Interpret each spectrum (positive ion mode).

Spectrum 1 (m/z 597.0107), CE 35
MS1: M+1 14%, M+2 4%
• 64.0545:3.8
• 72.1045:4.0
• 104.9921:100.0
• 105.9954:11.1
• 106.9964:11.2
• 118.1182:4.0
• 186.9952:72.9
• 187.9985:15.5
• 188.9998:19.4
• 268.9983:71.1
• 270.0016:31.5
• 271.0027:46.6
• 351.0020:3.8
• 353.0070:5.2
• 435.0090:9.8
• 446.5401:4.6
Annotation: Probably not a sample metabolite as such: salt cluster ion, C14H21O14Na8+. tR 628 s.

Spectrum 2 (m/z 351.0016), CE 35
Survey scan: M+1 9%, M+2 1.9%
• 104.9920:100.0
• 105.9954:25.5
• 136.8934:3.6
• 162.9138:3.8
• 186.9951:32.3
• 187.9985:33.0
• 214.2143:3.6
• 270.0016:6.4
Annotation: Probably not a sample metabolite as such: salt cluster ion, C8H12O8Na5+. tR 633 s.

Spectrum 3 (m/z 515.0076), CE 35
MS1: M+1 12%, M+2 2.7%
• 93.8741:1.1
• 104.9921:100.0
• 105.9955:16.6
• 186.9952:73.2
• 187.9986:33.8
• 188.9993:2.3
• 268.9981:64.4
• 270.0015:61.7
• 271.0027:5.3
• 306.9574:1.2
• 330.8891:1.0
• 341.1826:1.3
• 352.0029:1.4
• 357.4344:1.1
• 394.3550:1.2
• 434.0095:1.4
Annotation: Probably not a sample metabolite as such: salt cluster ion, C12H18O12Na7+. tR 633 s.

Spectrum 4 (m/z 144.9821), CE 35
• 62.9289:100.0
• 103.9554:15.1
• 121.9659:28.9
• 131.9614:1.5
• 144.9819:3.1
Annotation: Likely inorganic or metal-containing ion. tR 632 s.

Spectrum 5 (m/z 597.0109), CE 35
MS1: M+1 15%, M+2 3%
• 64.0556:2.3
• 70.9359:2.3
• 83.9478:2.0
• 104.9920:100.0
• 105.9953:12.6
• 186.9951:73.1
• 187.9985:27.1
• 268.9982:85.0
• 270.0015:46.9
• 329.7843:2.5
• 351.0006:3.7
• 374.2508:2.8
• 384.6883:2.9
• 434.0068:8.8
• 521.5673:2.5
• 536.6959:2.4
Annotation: Probably not a sample metabolite as such: salt cluster ion, C14H21O14Na8+. tR 634 s.

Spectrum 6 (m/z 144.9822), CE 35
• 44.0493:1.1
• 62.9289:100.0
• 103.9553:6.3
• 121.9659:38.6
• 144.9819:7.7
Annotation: Likely inorganic or metal-containing ion. tR 636 s.

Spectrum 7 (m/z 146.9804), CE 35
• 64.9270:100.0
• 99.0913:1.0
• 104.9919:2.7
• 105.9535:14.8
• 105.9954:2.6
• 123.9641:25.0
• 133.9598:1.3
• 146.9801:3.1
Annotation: Likely inorganic or metal-containing ion. tR 637 s.

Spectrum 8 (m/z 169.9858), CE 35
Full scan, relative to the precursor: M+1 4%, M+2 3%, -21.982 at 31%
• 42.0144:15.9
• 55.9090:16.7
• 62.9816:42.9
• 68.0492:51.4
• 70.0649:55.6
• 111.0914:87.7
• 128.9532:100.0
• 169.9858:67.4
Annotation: Likely inorganic or metal-containing ion. This scan alone may not settle the call. tR 638 s.

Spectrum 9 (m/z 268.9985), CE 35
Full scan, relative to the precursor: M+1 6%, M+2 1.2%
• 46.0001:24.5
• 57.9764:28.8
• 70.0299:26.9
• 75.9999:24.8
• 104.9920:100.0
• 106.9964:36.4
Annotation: Probably not a sample metabolite as such: salt cluster ion, C6H9O6Na4+. This scan alone may not settle the call. tR 635 s.

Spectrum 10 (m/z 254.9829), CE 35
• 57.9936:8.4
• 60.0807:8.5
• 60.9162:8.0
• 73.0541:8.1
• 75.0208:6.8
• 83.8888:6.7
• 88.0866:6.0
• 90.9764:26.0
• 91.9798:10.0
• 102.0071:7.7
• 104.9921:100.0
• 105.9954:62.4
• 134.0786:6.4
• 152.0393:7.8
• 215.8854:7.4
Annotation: Probably not a sample metabolite as such: salt cluster ion, C5H7O6Na4+. tR 631 s.

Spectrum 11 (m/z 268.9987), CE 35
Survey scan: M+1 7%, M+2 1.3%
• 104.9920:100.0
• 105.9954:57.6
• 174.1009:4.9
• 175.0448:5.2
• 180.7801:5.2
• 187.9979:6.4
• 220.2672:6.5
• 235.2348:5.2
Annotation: Probably not a sample metabolite as such: salt cluster ion, C6H9O6Na4+. tR 633 s.

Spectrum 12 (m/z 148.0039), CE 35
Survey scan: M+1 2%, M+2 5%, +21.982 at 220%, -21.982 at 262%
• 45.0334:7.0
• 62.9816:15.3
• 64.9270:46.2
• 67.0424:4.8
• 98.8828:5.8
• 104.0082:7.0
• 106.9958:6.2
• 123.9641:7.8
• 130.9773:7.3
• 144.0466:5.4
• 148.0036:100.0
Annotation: Losses from the precursor: NH3 to 130.9773. The ion is C2H7NNaO3S+. Another ion of the same compound would help confirm this. tR 634 s.

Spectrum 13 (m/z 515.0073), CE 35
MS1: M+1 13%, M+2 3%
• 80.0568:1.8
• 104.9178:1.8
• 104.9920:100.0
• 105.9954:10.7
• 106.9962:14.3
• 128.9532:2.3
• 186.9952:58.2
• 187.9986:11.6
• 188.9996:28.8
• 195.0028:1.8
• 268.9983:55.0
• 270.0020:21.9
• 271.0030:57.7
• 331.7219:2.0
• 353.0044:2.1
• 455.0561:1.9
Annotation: Probably not a sample metabolite as such: salt cluster ion, C12H18O12Na7+. tR 628 s.

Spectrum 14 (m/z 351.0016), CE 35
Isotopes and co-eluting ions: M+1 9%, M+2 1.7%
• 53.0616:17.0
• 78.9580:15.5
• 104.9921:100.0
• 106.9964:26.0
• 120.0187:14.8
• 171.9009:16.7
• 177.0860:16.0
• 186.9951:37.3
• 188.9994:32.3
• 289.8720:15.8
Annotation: Probably not a sample metabolite as such: salt cluster ion, C8H12O8Na5+. tR 637 s.

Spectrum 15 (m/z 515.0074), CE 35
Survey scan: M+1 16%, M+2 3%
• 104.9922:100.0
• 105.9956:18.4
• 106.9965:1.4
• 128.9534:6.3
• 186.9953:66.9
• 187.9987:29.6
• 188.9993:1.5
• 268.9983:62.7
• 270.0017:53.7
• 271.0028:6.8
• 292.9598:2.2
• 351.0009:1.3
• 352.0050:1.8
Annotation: Probably not a sample metabolite as such: salt cluster ion, C12H18O12Na7+. tR 638 s.

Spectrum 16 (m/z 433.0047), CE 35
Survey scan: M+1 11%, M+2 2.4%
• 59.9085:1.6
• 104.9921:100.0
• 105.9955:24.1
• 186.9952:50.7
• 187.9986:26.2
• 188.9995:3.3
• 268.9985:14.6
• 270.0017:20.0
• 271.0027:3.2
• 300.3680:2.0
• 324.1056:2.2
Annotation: Probably not a sample metabolite as such: salt cluster ion, C10H15O10Na6+. tR 633 s.

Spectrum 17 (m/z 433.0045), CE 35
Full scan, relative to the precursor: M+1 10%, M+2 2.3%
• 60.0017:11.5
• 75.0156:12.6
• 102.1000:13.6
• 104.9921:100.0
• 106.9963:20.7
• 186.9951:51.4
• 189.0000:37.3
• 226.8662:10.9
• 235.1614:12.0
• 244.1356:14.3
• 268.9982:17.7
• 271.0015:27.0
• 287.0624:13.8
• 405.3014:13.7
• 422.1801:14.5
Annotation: Probably not a sample metabolite as such: salt cluster ion, C10H15O10Na6+. tR 635 s.

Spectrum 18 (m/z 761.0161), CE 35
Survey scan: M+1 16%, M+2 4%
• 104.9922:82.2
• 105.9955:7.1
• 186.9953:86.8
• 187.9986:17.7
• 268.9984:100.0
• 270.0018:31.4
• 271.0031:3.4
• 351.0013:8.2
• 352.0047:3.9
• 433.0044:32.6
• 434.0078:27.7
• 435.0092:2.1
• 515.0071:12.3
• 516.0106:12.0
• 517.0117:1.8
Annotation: Probably not a sample metabolite as such: salt cluster ion, C18H27O18Na10+. tR 628 s.

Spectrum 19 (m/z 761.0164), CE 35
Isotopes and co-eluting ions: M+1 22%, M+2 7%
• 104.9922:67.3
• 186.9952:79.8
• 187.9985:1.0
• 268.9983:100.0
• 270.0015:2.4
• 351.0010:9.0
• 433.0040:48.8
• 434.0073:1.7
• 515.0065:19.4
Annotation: Probably not a sample metabolite as such: salt cluster ion, C18H27O18Na10+. tR 633 s.

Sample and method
Organism: Homo sapiens
Acquired on: Thermo Orbitrap Fusion Lumos Tribrid
Method: HILIC positive mode
Treatment: untreated control
Health: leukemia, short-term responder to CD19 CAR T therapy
Material: CAR-T cells
Sample metadata: outcome: Short term responders
Dataset: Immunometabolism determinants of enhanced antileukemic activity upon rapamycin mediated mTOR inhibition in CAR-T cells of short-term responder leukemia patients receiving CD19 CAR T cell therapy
